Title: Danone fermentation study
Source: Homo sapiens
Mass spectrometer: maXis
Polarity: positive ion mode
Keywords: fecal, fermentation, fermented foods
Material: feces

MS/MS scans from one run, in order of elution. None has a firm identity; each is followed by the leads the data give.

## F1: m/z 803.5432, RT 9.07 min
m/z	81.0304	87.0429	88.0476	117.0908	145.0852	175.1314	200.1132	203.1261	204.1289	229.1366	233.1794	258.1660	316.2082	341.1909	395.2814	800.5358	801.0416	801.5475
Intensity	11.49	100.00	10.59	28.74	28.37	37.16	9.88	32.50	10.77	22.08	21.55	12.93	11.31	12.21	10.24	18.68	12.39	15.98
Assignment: Best ion formula, uncertain: C48H76NaO8+. This scan alone may not settle the call.

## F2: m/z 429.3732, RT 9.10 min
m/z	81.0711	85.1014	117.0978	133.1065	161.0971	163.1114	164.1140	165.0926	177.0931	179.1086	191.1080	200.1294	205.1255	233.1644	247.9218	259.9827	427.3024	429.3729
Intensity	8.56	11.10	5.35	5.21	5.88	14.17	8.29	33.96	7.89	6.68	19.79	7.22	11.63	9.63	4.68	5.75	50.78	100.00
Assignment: Best ion formula, uncertain: C29H49O2+.

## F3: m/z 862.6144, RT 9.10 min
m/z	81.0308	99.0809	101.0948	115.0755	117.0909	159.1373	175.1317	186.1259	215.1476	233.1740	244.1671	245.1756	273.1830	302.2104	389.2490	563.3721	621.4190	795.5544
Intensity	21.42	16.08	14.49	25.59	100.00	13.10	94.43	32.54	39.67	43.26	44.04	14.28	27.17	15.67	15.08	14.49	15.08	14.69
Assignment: Low-mass fragments fit 115.0755 C6H11O2+, 99.0809 C6H11O+. No formula scored well. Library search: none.

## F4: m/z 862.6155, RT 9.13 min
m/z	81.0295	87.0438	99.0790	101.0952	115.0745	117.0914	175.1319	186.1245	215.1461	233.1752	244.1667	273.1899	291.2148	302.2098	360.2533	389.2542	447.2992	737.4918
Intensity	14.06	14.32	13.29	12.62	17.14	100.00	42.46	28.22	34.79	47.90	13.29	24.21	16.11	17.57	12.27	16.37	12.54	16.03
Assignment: Low-mass fragments fit 117.0914 C6H13O2+, 87.0438 C4H7O2+. No formula scored well. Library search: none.

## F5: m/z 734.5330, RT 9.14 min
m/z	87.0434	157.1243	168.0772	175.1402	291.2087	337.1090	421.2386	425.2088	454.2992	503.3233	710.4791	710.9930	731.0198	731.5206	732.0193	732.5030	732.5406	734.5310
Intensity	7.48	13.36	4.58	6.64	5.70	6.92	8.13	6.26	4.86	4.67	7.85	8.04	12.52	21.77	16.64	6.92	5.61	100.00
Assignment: Ion formula C44H73NNaO6+; adduct and structure open. Another ion of the same compound would help confirm this.

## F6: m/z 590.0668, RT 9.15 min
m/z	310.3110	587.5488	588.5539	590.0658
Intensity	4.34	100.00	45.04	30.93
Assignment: Likely inorganic or metal-containing ion. This scan alone may not settle the call. (p = 0.78)

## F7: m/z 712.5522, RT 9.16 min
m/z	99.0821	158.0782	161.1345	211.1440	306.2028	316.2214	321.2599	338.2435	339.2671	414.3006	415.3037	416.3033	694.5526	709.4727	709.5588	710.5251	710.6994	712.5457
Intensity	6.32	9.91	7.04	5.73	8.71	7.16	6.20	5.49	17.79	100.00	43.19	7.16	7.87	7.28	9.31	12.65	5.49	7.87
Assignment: C44H74NO6+; most likely C44H73NO6 as [M+H]+. No structure assigned. Class: Steroids and steroid derivatives. (p = 0.80).
Possible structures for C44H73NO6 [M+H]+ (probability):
CCCCCC=CCC=CCCCCCCCC(=O)OC1CCC2(C)C(CCC3C2CC(O)C2(C)C(C(C)CCC(=O)NCC(=O)O)CCC32)C1 (0.33)
none of these (0.67)
Assigned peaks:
712.5457 C44H74NO6+ precursor
414.3006 C26H40NO3+
339.2671 C24H35O+

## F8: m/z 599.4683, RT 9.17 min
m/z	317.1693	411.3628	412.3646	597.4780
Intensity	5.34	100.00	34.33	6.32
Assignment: Best ion formula, uncertain: C38H63O5+. This scan alone may not settle the call. (p = 0.71).
Assigned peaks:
411.3628 C29H47O+ (loss of C9H16O4)

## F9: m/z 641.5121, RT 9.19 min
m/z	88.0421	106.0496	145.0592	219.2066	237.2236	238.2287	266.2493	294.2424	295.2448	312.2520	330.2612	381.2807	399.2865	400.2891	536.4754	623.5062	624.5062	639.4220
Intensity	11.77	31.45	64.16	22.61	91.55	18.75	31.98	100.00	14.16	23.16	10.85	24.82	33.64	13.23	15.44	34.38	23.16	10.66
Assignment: Ion formula C36H69N2O7+; adduct and structure open. This scan alone may not settle the call.

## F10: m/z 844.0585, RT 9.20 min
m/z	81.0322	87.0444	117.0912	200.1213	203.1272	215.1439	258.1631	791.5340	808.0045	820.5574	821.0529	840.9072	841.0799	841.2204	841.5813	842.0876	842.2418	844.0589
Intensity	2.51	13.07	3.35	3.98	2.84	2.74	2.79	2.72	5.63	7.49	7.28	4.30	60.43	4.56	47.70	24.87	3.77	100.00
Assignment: Low-mass fragments fit 117.0912 C6H13O2+, 87.0444 C4H7O2+. No formula scored well. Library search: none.

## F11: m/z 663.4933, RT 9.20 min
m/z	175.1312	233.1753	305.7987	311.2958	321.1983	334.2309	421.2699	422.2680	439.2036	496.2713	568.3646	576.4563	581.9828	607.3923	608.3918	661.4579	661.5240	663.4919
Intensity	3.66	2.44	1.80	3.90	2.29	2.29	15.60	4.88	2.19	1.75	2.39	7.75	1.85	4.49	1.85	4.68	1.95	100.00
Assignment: Best ion formula, uncertain: C36H68N2NaO7+. This scan alone may not settle the call.

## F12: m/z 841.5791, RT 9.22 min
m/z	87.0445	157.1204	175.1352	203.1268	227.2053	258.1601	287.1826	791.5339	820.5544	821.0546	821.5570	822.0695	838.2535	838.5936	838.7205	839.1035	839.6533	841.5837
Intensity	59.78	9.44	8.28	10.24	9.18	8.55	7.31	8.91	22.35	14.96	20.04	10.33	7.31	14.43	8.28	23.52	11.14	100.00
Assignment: Low-mass fragments fit 87.0445 C4H7O2+. No formula scored well. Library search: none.

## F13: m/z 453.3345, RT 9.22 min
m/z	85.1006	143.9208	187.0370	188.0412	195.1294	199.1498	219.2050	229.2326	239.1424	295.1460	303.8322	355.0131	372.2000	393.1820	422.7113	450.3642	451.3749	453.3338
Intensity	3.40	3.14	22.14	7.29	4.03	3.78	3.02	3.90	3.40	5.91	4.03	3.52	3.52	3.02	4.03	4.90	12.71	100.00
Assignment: Best ion formula, uncertain: C30H45O3+. This scan alone may not settle the call.

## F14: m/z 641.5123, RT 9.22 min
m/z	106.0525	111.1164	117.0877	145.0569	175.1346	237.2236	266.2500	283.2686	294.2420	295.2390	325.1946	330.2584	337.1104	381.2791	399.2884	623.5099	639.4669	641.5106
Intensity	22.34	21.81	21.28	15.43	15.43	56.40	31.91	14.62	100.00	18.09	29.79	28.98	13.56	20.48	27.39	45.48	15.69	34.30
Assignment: C36H69N2O7+; most likely C36H68N2O7 as [M+H]+. No structure assigned.

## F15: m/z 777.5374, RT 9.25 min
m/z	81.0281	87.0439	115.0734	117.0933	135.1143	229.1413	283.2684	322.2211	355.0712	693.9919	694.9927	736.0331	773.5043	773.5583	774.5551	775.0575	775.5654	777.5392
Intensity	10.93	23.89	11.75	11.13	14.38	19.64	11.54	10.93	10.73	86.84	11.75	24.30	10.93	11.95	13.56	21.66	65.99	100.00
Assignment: Low-mass fragments fit 87.0439 C4H7O2+. No formula scored well. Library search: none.

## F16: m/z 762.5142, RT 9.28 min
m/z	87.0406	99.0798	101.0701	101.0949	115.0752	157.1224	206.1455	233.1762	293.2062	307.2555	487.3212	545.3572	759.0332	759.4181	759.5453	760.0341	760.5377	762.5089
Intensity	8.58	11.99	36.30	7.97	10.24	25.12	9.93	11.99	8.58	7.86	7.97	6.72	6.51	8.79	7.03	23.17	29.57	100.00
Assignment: Low-mass fragments fit 157.1224 C9H17O2+, 101.0701 C4H9N2O+. No formula scored well. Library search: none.

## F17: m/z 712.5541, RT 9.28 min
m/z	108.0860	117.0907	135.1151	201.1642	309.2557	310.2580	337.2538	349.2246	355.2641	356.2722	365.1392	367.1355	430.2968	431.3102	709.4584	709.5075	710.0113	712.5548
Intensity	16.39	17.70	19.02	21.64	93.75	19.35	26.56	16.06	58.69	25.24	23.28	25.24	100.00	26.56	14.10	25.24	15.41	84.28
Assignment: Best ion formula, uncertain: C44H74NO6+. This scan alone may not settle the call.

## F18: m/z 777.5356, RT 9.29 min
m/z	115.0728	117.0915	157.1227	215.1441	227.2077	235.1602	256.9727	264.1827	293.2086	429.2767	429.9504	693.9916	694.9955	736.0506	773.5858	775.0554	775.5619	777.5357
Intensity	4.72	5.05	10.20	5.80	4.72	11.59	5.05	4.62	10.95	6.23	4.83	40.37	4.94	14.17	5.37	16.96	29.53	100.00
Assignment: Low-mass fragments fit 157.1227 C9H17O2+, 117.0915 C6H13O2+. No formula scored well. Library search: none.

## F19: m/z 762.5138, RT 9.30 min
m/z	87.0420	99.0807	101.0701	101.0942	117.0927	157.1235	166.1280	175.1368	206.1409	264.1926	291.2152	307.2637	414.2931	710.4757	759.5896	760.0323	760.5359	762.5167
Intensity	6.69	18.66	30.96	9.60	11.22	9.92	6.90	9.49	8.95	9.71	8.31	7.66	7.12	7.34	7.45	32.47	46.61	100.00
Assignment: Low-mass fragments fit 101.0701 C4H9N2O+, 99.0807 C6H11O+. No formula scored well. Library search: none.

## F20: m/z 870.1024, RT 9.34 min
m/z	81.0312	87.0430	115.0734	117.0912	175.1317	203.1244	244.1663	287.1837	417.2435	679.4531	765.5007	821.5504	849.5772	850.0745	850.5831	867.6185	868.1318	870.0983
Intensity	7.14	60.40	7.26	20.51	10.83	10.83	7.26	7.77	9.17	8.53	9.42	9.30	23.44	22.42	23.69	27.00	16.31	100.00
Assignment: Low-mass fragments fit 117.0912 C6H13O2+, 87.0430 C4H7O2+. No formula scored well. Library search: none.

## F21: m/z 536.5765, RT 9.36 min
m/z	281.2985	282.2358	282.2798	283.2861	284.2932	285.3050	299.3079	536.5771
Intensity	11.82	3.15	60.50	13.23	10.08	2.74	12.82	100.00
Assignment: Best ion formula, uncertain: C36H74NO+. This scan alone may not settle the call. (p = 0.80).
Possible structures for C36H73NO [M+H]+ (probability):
N-octadecyloctadecanamide, CCCCCCCCCCCCCCCCCCNC(=O)CCCCCCCCCCCCCCCCC (0.15)
N-octadecyloctadecan-1-imine oxide, CCCCCCCCCCCCCCCCCC=[N+]([O-])CCCCCCCCCCCCCCCCCC (0.04)
none of these (0.81)
Assigned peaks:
536.5771 C36H74NO+ precursor
284.2932 C18H38NO+
282.2798 C18H36NO+

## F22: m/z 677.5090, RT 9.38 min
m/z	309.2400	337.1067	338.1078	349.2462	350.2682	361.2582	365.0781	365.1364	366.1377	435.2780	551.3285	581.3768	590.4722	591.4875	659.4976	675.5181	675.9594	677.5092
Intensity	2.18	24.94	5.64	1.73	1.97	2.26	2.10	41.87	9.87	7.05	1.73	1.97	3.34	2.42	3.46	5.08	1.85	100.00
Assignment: Best ion formula, uncertain: C37H70N2NaO7+.

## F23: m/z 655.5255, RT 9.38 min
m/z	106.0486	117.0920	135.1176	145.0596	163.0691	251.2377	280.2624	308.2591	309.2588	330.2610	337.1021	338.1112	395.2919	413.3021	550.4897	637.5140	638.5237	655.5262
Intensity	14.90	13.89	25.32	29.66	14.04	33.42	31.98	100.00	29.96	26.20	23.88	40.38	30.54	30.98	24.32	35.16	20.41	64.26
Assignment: C37H71N2O7+; most likely C37H70N2O7 as [M+H]+. No structure assigned. Class: Carboxylic acids and derivatives. (p = 0.96).
Possible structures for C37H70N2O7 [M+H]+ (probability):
CC(C)CCCCCCCCCCCC(=O)OC(CCCCCCCCCCCC(C)C)CC(=O)NCC(=O)NC(CO)C(=O)O (0.30)
NAGlySer 15:0/17:0, CCCCCCCCCCCCCCC(=O)OC(CCCCCCCC)CCCCCCCC(=O)NCC(=O)NC(CO)C(=O)O (0.05)
none of these (0.65)
Assigned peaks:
655.5262 C37H71N2O7+ precursor
638.5237 C37H70N2O6+•
637.5140 C37H69N2O6+ (loss of H2O)
413.3021 C22H41N2O5+
395.2919 C22H39N2O4+
309.2588 C23H33+
308.2591 C19H34NO2+
280.2624 C18H34NO+
251.2377 C17H31O+
145.0596 C5H9N2O3+
135.1176 C10H15+

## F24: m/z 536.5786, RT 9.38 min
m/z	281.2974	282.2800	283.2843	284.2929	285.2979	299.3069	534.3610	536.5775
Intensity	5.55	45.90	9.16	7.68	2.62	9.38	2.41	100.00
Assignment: Best ion formula, uncertain: C36H74NO+. This scan alone may not settle the call. (p = 0.80).
Possible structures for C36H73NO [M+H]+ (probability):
N-octadecyloctadecanamide, CCCCCCCCCCCCCCCCCCNC(=O)CCCCCCCCCCCCCCCCC (0.15)
N-octadecyloctadecan-1-imine oxide, CCCCCCCCCCCCCCCCCC=[N+]([O-])CCCCCCCCCCCCCCCCCC (0.04)
none of these (0.81)
Assigned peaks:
536.5775 C36H74NO+ precursor
284.2929 C18H38NO+
282.2800 C18H36NO+

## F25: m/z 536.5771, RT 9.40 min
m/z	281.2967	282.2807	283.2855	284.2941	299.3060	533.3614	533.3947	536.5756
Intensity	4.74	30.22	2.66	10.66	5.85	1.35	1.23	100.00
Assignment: Best ion formula, uncertain: C36H74NO+. This scan alone may not settle the call.
